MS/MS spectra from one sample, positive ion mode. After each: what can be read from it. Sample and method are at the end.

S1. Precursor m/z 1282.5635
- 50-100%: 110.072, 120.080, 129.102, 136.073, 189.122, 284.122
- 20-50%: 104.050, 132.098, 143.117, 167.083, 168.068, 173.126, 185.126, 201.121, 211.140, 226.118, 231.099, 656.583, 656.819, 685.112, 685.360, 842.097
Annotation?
No annotation. It comes off at 413 s.

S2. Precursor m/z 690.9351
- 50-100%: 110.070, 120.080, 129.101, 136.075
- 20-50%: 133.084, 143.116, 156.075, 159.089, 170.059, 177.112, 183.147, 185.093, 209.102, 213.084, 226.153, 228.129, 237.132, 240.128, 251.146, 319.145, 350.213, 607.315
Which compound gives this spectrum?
No confident match or formula. It comes off at 413 s.

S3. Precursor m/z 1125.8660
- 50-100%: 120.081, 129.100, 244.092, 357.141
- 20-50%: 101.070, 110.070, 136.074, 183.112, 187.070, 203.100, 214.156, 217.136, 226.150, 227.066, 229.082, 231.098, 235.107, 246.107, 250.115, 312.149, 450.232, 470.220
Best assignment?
Fragments with one fitting formula: 120.081 C8H10N+, 101.070 C4H9N2O+. Often a marker: 120.081 (phenylalanine immonium); isomers are possible. It comes off at 419 s.

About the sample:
Source: Homo sapiens
MS platform: maXis
Study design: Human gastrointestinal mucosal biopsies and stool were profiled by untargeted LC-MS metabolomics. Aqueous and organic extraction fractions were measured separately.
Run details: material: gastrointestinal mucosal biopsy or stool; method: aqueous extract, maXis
Title: Human dataset
